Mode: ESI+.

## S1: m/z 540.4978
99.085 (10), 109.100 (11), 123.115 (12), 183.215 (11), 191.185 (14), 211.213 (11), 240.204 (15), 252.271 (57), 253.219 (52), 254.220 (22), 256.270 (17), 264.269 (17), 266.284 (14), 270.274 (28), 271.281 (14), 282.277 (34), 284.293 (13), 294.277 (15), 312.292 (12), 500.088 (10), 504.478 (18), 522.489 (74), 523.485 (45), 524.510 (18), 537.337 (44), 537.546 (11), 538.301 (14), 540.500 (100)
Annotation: Low-mass fragments fit 109.100 C8H13+. Retention time: 12.9 min.

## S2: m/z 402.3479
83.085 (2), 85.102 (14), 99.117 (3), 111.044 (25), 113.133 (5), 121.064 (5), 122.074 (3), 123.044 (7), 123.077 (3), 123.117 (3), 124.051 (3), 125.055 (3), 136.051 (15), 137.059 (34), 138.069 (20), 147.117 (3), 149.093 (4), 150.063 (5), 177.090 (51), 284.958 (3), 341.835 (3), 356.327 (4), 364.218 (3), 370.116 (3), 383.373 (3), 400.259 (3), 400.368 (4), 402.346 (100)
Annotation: Low-mass fragments fit 147.117 C11H15+, 123.044 C7H7O2+, 121.064 C8H9O+, 113.133 C8H17+, 111.044 C6H7O2+, 85.102 C6H13+. Retention time: 12.8 min.

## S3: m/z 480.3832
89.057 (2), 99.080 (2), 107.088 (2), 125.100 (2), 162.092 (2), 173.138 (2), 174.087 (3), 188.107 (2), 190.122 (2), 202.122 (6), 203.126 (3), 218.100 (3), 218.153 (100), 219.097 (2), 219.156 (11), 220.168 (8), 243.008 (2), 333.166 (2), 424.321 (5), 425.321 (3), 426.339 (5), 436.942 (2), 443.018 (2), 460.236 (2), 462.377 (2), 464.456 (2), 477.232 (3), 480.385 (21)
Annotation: Ranked ion formulas (unconfirmed): C32H50NO2+ 0.74. Under C32H50NO2+: main product ions: 424.321 C28H42NO2+, 220.168 C14H22NO+, 218.153 C14H20NO+, 202.122 C13H16NO+. Retention time: 13.2 min.

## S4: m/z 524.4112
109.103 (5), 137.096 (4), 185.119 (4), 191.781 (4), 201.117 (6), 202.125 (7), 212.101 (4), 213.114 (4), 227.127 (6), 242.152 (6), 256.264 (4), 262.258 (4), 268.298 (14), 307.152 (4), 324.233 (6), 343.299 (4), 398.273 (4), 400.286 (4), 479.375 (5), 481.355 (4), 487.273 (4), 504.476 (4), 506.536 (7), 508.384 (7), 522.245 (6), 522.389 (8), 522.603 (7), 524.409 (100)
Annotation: Low-mass fragments fit 137.096 C9H13O+. Retention time: 12.9 min.

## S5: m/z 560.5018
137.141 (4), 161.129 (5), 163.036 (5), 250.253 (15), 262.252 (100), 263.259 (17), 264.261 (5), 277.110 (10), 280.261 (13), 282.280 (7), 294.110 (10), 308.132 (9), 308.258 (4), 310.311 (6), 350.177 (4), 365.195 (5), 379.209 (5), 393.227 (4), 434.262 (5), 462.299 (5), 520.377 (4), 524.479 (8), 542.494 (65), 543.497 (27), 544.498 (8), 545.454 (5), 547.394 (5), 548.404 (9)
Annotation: A weak lead: Cer 36:4;O2, C36H65NO3, [M+H]+. (p = 0.59). Retention time: 12.9 min.
Peak formulas, by exact mass: 262.252 C18H32N+; 280.261 C18H34NO+; 308.258 C19H34NO2+; 310.311 C20H40NO+; 524.479 C36H62NO+ (2 H2O lost); 542.494 C36H64NO2+ (H2O lost)

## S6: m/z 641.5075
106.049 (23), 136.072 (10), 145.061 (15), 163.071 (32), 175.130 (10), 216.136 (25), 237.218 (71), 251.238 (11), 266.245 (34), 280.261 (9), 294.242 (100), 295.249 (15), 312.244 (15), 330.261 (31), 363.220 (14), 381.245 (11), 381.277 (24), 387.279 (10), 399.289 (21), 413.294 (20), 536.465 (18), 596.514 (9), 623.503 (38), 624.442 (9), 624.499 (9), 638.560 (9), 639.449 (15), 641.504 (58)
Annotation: Likely formula C36H68N2O7 ([M+H]+, ion C36H69N2O7+). Retention time: 13.0 min.

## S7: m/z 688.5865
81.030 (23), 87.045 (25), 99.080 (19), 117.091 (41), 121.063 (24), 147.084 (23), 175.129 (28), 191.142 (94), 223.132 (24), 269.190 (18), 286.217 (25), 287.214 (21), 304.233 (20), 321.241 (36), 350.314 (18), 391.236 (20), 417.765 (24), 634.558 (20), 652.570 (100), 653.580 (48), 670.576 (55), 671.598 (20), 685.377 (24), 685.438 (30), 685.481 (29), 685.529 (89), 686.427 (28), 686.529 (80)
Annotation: Best ion formula, uncertain: C43H78NO5+. Retention time: 13.5 min.

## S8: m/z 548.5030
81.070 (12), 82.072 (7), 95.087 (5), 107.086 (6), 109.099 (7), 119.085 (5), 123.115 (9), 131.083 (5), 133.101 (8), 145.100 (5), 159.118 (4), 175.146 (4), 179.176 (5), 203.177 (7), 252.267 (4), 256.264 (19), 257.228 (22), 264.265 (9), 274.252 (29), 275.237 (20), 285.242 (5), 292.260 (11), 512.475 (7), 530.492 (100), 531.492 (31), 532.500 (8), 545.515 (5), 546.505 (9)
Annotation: Best ion formula, uncertain: C35H66NO3+. This scan alone may not settle the call. (p = 0.75). Retention time: 13.3 min.
Peak formulas, by exact mass: 81.070 C6H9+; 119.085 C9H11+; 133.101 C10H13+; 145.100 C11H13+; 274.252 C19H32N+; 275.237 C19H31O+; 285.242 C17H33O3+; 530.492 C35H64NO2+ (H2O lost)

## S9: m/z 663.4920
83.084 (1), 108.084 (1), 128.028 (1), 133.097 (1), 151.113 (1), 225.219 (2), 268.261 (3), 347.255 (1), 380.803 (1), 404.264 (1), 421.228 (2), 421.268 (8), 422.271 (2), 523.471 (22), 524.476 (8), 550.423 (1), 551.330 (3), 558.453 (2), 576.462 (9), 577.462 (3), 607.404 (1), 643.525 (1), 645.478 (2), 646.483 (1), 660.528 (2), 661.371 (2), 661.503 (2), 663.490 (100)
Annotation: [M+Na]+ of C36H68N2O7; a weak lead is CCCCCCCCCCCCCCCCCC(=O)OC(CCCCCC)CCCCCC(=O)NCC(=O)NC(CO)C(=O)O or something close to it. This ion alone may not settle the call. (p = 0.52). Retention time: 12.9 min.
Peak formulas, by exact mass: 133.097 C5H13N2O2+; 347.255 C20H36NaO3+; 404.264 C20H38NO7+; 421.228 C20H34N2NaO6+; 523.471 C33H63O4+; 576.462 C35H62NO5+ (CH6NNaO2 lost); 645.478 C36H66N2NaO6+ (H2O lost); 663.490 C36H68N2NaO7+ precursor

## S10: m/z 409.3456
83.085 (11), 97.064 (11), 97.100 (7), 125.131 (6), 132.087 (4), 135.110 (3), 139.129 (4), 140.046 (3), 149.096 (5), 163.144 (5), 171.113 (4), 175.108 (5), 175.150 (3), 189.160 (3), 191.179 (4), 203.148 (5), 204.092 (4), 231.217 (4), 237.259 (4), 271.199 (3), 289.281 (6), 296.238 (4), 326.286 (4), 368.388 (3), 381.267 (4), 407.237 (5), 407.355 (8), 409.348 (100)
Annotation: Low-mass fragments fit 163.144 C7H19N2O2+, 149.096 C10H13O+, 83.085 C6H11+. Retention time: 13.2 min.

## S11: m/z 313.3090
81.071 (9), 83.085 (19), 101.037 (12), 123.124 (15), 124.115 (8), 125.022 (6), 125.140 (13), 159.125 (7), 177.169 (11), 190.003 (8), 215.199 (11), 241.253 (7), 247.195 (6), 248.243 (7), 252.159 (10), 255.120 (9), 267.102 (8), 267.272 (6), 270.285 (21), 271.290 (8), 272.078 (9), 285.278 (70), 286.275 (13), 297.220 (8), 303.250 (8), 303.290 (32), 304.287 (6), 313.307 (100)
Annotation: Precursor loses C2H4 to 285.278. Low-mass fragments fit 83.085 C6H11+. Retention time: 13.0 min.

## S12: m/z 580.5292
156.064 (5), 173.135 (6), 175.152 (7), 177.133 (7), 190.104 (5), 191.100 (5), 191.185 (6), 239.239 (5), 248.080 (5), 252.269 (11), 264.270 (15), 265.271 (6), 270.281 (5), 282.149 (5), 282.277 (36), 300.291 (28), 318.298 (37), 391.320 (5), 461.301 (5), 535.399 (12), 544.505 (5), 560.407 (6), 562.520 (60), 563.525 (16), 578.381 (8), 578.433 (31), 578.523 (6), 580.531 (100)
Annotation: Likely formula C36H69NO4 ([M+H]+, ion C36H70NO4+). Retention time: 12.9 min.

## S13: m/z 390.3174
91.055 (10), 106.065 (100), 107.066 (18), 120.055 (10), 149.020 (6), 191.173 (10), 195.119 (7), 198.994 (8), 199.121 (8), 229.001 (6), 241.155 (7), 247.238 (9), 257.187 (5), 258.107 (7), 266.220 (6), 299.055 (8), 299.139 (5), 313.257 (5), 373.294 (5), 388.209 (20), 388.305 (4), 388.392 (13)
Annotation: Low-mass fragments fit 120.055 C6H6N3+, 106.065 C7H8N+. Retention time: 13.4 min.

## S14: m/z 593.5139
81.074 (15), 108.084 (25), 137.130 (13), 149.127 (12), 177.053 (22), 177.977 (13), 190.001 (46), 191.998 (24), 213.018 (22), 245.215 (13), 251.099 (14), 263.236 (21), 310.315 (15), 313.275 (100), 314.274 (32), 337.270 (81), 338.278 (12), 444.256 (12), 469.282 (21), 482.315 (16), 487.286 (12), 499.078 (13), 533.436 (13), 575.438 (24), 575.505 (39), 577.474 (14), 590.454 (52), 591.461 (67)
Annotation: Best ion formula, uncertain: C37H69O5+. Much of the strong signal is not assigned to this ion. Retention time: 12.9 min.

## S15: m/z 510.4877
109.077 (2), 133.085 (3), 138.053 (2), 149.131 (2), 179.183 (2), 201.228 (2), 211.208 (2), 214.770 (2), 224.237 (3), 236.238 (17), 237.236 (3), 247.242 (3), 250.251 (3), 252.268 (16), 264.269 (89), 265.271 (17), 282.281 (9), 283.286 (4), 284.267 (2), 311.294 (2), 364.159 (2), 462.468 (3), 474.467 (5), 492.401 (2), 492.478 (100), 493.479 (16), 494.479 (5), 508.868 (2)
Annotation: Ion formula C32H64NO3+; adduct and structure open. This scan alone may not settle the call. Retention time: 13.1 min.

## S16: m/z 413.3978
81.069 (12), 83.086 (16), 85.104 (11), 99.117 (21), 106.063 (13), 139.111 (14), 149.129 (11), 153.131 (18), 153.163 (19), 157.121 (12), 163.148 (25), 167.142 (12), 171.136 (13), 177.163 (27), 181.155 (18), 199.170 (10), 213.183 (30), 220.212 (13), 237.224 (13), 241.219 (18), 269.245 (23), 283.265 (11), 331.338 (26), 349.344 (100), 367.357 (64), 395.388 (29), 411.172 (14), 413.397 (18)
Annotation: Best ion formula, uncertain: C26H53O3+. Class: Fatty Acyls. (p = 0.86). Retention time: 12.9 min.
Peak formulas, by exact mass: 81.069 C6H9+; 99.117 C7H15+; 139.111 C9H15O+; 153.163 C11H21+; 157.121 C9H17O2+; 163.148 C12H19+; 167.142 C11H19O+; 171.136 C10H19O2+; 177.163 C13H21+; 269.245 C17H33O2+; 349.344 C24H45O+ (C2H8O2 lost); 395.388 C26H51O2+ (H2O lost); 413.397 C26H53O3+ precursor

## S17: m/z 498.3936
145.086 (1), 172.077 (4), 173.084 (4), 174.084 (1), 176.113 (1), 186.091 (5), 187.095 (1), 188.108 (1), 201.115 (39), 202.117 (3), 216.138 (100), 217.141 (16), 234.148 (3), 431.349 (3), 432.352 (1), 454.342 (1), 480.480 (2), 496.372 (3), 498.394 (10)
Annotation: Ranked ion formulas (unconfirmed): C32H52NO3+ 0.69. Under C32H52NO3+: fragment formulas: 216.138 C14H18NO+, 186.091 C12H12NO+. Retention time: 12.9 min.

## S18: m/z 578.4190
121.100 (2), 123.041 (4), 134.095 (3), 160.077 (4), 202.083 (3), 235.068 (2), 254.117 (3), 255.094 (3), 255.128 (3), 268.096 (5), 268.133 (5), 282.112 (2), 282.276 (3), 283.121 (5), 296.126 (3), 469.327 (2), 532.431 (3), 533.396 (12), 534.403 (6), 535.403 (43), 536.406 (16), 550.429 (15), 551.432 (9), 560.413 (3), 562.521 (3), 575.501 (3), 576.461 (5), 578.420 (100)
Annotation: Precursor loses CH3NO to 533.396. Low-mass fragments fit 134.095 C9H12N+, 121.100 C9H13+. Retention time: 12.9 min.

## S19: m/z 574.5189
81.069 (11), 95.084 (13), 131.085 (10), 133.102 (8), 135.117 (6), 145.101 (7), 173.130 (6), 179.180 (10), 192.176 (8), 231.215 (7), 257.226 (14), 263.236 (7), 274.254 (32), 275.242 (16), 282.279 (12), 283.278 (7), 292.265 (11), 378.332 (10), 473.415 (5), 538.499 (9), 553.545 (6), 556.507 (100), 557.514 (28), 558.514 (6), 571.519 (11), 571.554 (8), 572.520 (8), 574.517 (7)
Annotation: Likely formula C37H67NO3 ([M+H]+, ion C37H68NO3+). Class: Sphingolipids. (p = 0.89). Retention time: 13.4 min.
Peak formulas, by exact mass: 81.069 C6H9+; 95.084 C7H11+; 131.085 C10H11+; 135.117 C10H15+; 145.101 C11H13+; 257.226 C19H29+; 263.236 C18H31O+; 282.279 C18H36NO+; 556.507 C37H66NO2+ (H2O lost); 557.514 C37H67NO2+•; 574.517 C37H68NO3+ precursor

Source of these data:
Organism or sample type: Mus musculus
Mass spectrometer: Bruker impact HD (Q-TOF)
Study design: Metabolomics of maternal and fetal tissues and biofluids in a mouse maternal immune stimulation (MIA) model at embryonic day 17.5. Dams were injected with saline or poly(I:C), and many organs were sampled to study the fetomaternal metabolome and the microbiome's role.
Preparation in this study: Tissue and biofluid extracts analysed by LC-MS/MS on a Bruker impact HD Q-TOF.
Sample metadata: time: embryonic day 17.5
Study: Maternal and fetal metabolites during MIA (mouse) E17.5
Keywords: Microbiome, pregnancy, fetomaternal
